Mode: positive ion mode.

{"title": 1, "parentMz": 83.0604, "precursorCharge": "1+", "peak_mz": [55.0547, 56.0499, 57.0533, 71.0293, 83.0604], "intensity": [4, 100, 4, 1, 53], "assignment": ["", "C3H6N+ (HCN lost)", "", "", "precursor"]}
Likely formula C4H6N2 ([M+H]+, ion C4H7N2+). Retention 326 s.
Candidates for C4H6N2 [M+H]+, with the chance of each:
- 29% Fomepizole, Cc1cn[nH]c1
- 8% 4-methylimidazole, Cc1cnc[nH]1
- 8% 1-Methylimidazole, Cn1ccnc1
- 4% 2-Methylimidazole, Cc1ncc[nH]1
- 51% other

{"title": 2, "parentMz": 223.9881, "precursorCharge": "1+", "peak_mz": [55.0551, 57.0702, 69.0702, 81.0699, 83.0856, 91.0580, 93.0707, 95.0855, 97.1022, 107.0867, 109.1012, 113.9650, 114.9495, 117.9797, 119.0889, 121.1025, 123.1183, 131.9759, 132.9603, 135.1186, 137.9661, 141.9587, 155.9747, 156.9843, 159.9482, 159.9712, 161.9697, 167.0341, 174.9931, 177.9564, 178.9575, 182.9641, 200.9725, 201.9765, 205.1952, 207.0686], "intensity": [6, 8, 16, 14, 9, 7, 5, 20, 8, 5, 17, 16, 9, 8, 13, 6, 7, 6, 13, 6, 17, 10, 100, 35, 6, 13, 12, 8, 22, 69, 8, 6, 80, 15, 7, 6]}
Likely inorganic or metal-containing ion. Retention 327 s.

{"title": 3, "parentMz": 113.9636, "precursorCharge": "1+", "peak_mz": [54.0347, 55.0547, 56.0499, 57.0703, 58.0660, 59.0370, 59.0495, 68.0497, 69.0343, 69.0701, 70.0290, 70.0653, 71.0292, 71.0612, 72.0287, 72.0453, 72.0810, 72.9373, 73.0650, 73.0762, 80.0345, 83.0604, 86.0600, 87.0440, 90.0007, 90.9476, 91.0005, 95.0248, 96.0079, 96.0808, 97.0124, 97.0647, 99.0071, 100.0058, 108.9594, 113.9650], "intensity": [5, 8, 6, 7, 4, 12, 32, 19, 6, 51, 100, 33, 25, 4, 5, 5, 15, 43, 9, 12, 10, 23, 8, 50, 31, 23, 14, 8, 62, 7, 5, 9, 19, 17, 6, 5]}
Probably not a sample metabolite as such: iron adduct ion, FeC2H4NO+. This scan alone may not settle the call. Retention 328 s.

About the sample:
Species: Mus musculus
Instrument: Q-Exactive
Preparation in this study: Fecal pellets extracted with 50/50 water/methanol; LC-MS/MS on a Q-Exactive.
Dose: 4 weeks
Time: collection 1
Cage: 9
Setting: In chamber
Extract: 50/50 water/methanol
Medium: high-fat diet
Material: feces
Treatment: intermittent hypoxia (IHH)
Latitude and longitude as deposited: 32.84 N, 117.26 W
Genotype: LDLR knockout
Data set: Mouse Fecal Metabolites
